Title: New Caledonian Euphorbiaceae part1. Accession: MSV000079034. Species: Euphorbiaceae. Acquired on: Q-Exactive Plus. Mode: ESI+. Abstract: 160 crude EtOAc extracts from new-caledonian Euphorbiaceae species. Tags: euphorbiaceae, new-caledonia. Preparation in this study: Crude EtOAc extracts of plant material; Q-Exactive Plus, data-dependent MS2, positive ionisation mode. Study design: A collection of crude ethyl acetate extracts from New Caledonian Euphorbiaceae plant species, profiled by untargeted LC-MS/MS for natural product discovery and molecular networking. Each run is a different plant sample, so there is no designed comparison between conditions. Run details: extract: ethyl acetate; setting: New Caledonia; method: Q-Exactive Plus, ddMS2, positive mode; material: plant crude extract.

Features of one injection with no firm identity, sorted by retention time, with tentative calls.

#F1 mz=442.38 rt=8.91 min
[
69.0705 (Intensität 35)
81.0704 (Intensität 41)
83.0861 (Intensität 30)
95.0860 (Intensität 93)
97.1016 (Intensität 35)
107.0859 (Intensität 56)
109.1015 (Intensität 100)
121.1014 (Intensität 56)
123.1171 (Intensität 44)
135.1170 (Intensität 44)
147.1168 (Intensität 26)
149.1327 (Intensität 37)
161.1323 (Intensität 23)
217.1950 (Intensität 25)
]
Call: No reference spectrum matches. No confident formula. Small ions: 161.1323 C12H17+, 149.1327 C11H17+, 109.1015 C8H13+, 107.0859 C8H11+, 97.1016 C7H13+, 95.0860 C7H11+, 83.0861 C6H11+, 81.0704 C6H9+, 69.0705 C5H9+.

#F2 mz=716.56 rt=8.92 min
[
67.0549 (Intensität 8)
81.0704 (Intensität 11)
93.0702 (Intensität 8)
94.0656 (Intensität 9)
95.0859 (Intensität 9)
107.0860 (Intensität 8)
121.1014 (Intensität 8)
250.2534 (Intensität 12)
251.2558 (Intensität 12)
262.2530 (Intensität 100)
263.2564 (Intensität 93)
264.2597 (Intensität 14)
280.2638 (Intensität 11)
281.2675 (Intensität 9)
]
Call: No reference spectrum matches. No confident formula. Small ions: 107.0860 C8H11+, 95.0859 C7H11+, 94.0656 C6H8N+, 93.0702 C7H9+, 81.0704 C6H9+, 67.0549 C5H7+.

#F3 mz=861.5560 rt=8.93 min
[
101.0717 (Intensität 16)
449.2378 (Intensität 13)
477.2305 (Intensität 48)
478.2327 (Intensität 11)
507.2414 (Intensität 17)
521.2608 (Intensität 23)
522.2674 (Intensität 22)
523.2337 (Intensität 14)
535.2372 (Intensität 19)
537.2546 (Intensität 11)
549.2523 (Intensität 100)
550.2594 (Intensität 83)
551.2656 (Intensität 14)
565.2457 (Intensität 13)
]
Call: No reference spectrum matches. No confident formula. Small ions: 101.0717 C4H9N2O+.

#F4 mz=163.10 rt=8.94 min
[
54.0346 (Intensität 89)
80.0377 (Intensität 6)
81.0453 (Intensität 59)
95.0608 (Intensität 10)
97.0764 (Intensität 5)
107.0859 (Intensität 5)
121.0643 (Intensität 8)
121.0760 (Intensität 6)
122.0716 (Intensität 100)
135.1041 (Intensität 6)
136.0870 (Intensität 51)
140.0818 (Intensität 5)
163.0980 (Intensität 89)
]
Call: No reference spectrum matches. No confident formula. Small ions: 122.0716 C6H8N3+, 107.0859 C8H11+, 95.0608 C5H7N2+, 81.0453 C4H5N2+, 54.0346 C3H4N+.

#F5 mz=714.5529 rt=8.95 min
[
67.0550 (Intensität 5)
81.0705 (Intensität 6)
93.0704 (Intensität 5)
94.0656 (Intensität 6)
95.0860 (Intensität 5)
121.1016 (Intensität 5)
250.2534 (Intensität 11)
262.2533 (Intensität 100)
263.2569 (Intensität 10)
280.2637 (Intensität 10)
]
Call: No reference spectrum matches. No confident formula. Small ions: 94.0656 C6H8N+, 81.0705 C6H9+.

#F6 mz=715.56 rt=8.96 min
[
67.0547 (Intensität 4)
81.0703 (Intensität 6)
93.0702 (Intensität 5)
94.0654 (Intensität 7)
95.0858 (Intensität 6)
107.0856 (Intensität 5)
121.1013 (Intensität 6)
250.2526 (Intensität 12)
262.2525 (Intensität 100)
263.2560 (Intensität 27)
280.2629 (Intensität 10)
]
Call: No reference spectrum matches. No confident formula. Small ions: 107.0856 C8H11+, 95.0858 C7H11+, 94.0654 C6H8N+, 93.0702 C7H9+, 81.0703 C6H9+.

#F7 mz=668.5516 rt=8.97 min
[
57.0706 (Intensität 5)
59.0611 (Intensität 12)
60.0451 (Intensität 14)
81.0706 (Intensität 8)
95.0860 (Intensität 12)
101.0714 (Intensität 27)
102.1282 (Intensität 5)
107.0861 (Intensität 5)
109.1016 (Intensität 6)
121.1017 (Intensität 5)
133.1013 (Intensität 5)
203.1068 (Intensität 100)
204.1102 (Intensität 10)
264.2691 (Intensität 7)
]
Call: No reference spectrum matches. No confident formula. Small ions: 109.1016 C8H13+, 101.0714 C4H9N2O+, 95.0860 C7H11+, 81.0706 C6H9+, 60.0451 C2H6NO+, 59.0611 C2H7N2+.

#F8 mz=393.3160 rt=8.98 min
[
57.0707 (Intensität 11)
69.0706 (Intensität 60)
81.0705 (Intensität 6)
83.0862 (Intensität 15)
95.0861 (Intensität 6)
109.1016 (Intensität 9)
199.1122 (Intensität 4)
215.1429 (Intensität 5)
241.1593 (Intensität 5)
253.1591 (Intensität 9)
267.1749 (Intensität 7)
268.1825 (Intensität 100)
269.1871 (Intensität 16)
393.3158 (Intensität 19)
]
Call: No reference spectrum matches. No confident formula. Small ions: 109.1016 C8H13+, 95.0861 C7H11+, 83.0862 C6H11+, 81.0705 C6H9+, 69.0706 C5H9+, 57.0707 C4H9+.

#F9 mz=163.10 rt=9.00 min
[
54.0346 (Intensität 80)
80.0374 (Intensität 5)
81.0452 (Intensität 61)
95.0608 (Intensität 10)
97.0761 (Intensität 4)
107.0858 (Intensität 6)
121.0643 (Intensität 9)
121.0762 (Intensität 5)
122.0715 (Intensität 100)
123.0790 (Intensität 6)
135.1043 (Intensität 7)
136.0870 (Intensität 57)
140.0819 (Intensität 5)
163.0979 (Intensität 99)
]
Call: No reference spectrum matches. No confident formula. Small ions: 122.0715 C6H8N3+, 121.0762 C7H9N2+, 107.0858 C8H11+, 95.0608 C5H7N2+, 81.0452 C4H5N2+, 54.0346 C3H4N+.

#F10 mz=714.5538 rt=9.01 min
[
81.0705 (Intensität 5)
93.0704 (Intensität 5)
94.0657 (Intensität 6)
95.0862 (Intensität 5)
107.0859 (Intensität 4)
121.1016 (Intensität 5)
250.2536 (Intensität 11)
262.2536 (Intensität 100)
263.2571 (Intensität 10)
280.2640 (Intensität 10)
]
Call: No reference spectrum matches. No confident formula. Small ions: 95.0862 C7H11+, 94.0657 C6H8N+, 93.0704 C7H9+, 81.0705 C6H9+.

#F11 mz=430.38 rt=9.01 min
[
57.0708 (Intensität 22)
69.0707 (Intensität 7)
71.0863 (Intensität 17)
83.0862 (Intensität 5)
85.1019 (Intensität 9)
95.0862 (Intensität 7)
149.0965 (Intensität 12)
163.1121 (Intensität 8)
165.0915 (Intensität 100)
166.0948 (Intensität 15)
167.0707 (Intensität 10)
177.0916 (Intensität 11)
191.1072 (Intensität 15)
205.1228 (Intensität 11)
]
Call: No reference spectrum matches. No confident formula. Small ions: 163.1121 C11H15O+, 149.0965 C10H13O+, 95.0862 C7H11+, 85.1019 C6H13+, 83.0862 C6H11+, 71.0863 C5H11+, 69.0707 C5H9+.

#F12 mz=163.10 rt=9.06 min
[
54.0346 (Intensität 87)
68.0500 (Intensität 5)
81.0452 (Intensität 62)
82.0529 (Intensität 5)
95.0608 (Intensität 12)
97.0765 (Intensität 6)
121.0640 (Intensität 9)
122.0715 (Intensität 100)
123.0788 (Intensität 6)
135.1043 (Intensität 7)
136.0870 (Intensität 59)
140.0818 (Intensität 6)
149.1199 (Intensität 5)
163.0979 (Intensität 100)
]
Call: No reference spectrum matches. No confident formula. Small ions: 122.0715 C6H8N3+, 95.0608 C5H7N2+, 81.0452 C4H5N2+, 54.0346 C3H4N+.

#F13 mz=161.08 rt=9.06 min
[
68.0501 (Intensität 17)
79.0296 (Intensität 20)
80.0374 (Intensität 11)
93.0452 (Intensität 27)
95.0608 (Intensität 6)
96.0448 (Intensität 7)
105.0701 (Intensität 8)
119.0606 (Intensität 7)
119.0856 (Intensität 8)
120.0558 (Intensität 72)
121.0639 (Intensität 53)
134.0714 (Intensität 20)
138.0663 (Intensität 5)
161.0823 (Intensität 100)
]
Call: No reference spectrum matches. No confident formula. Small ions: 96.0448 C5H6NO+, 95.0608 C5H7N2+, 93.0452 C5H5N2+, 79.0296 C4H3N2+, 68.0501 C4H6N+.

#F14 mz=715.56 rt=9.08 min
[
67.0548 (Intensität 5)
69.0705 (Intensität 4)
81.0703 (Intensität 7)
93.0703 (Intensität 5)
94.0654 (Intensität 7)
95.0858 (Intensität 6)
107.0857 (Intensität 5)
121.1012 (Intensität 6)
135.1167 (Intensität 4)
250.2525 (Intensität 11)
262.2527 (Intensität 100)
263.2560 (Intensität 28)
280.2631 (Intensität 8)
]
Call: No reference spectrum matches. No confident formula. Small ions: 95.0858 C7H11+, 94.0654 C6H8N+, 93.0703 C7H9+, 81.0703 C6H9+, 67.0548 C5H7+.

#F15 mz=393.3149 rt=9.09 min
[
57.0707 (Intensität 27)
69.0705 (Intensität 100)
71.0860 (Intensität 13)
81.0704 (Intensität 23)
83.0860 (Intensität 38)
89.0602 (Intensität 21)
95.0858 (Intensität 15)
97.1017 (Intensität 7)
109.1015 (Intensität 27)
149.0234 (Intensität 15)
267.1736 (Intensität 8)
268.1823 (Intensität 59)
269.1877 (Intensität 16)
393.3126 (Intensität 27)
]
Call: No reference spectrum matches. No confident formula. Small ions: 109.1015 C8H13+, 97.1017 C7H13+, 95.0858 C7H11+, 89.0602 C4H9O2+, 83.0860 C6H11+, 81.0704 C6H9+, 71.0860 C5H11+, 69.0705 C5H9+, 57.0707 C4H9+. Possible markers: 89.0602 (polyethylene glycol unit).
